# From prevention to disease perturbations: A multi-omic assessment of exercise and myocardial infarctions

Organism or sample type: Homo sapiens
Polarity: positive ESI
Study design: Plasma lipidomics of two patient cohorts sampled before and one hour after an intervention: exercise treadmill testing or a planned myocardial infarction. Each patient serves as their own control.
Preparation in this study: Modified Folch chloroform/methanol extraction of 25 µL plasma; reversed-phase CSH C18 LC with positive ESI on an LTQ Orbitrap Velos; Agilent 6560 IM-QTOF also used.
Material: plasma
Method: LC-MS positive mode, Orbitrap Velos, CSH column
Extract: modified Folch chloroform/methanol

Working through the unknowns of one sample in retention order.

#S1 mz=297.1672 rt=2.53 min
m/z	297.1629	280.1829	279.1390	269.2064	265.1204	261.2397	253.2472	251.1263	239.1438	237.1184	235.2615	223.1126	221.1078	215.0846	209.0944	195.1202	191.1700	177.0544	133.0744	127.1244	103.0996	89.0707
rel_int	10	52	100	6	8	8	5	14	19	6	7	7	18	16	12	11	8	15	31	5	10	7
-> Losses from the precursor: C2H6O to 251.1263. Low-mass fragments fit 89.0707 C3H9N2O+. Formula: undetermined. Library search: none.

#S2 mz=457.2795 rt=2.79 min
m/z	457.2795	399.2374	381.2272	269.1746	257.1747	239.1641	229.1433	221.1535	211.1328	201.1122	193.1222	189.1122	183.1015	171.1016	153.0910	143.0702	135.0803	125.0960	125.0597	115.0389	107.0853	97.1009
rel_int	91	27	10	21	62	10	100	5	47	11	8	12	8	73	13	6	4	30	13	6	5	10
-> Best ion formula, uncertain: C24H41O8+.
Peak assignments: m/z 97.1009 C7H13+; m/z 107.0853 C8H11+; m/z 115.0389 C5H7O3+; m/z 125.0597 C7H9O2+; m/z 125.0960 C8H13O+; m/z 135.0803 C9H11O+; m/z 143.0702 C7H11O3+; m/z 153.0910 C9H13O2+; m/z 171.1016 C9H15O3+; m/z 183.1015 C10H15O3+; m/z 189.1122 C9H17O4+; m/z 193.1222 C12H17O2+; m/z 201.1122 C10H17O4+; m/z 211.1328 C12H19O3+; m/z 221.1535 C14H21O2+; m/z 229.1433 C12H21O4+; m/z 239.1641 C14H23O3+; m/z 257.1747 C14H25O4+; m/z 269.1746 C15H25O4+; m/z 381.2272 C21H33O6+ (C3H8O2 lost); m/z 399.2374 C21H35O7+ (C3H6O lost); m/z 457.2795 precursor

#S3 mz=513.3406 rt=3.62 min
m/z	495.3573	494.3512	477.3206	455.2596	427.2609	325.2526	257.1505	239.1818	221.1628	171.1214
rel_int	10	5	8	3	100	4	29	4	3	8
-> Best ion formula, uncertain: C28H49O8+. This scan alone may not settle the call. Much of the strong signal is not assigned to this ion.

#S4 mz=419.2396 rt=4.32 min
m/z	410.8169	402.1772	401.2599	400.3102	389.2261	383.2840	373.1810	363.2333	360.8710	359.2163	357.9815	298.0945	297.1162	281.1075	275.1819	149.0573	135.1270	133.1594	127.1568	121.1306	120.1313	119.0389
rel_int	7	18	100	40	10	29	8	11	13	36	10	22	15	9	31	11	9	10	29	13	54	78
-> Best ion formula, uncertain: C22H36NaO6+.

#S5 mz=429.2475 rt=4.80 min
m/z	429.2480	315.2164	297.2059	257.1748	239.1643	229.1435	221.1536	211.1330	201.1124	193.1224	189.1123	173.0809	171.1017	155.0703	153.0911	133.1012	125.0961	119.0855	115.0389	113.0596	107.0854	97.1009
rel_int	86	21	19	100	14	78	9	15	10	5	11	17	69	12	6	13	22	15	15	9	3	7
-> Likely formula C22H36O8 ([M+H]+, ion C22H37O8+).
Peak assignments: m/z 97.1009 C7H13+; m/z 113.0596 C6H9O2+; m/z 115.0389 C5H7O3+; m/z 119.0855 C9H11+; m/z 125.0961 C8H13O+; m/z 133.1012 C10H13+; m/z 153.0911 C9H13O2+; m/z 155.0703 C8H11O3+; m/z 171.1017 C9H15O3+; m/z 173.0809 C8H13O4+; m/z 189.1123 C9H17O4+; m/z 193.1224 C12H17O2+; m/z 201.1124 C10H17O4+; m/z 211.1330 C12H19O3+; m/z 221.1536 C14H21O2+; m/z 229.1435 C12H21O4+; m/z 239.1643 C14H23O3+; m/z 257.1748 C14H25O4+; m/z 297.2059 C17H29O4+; m/z 315.2164 C17H31O5+; m/z 429.2480 precursor

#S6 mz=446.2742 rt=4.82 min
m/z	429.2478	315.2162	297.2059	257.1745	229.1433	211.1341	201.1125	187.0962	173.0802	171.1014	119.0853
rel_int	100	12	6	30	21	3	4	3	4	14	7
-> Best ion formula, uncertain: C22H40NO8+. Another ion of the same compound would help confirm this.
Peak assignments: m/z 119.0853 C9H11+; m/z 171.1014 C9H15O3+; m/z 173.0802 C8H13O4+; m/z 201.1125 C10H17O4+; m/z 229.1433 C12H21O4+; m/z 257.1745 C14H25O4+; m/z 297.2059 C17H29O4+; m/z 315.2162 C17H31O5+; m/z 429.2478 C22H37O8+ (NH3 lost)

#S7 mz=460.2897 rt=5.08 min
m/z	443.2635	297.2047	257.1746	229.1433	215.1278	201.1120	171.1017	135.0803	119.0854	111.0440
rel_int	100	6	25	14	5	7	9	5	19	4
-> Losses from the precursor: NH3 to 443.2635. Formula candidates: C23H42NO8+ (97% of fragment height). The first would be C23H38O8 as [M+NH4]+. Under C23H42NO8+: fragment formulas: 443.2635 C23H39O8+, 297.2047 C17H29O4+, 257.1746 C14H25O4+, 229.1433 C12H21O4+, 215.1278 C11H19O4+, 201.1120 C10H17O4+, 171.1017 C9H15O3+, 135.0803 C9H11O+, 119.0854 C9H11+, 111.0440 C6H7O2+. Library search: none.

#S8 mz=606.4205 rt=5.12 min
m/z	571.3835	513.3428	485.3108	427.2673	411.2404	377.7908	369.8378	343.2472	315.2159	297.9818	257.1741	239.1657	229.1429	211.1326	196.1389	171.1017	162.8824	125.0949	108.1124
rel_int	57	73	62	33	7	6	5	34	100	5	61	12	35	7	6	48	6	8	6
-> Likely formula C31H56O10 ([M+NH4]+, ion C31H60NO10+).
Peak assignments: m/z 171.1017 C9H15O3+; m/z 211.1326 C12H19O3+; m/z 229.1429 C12H21O4+; m/z 239.1657 C17H21N+•; m/z 257.1741 C14H25O4+; m/z 315.2159 C17H31O5+; m/z 343.2472 C19H35O5+; m/z 513.3428 C28H49O8+ (C3H11NO2 lost); m/z 571.3835 C31H55O9+ (H2O + NH3 lost)
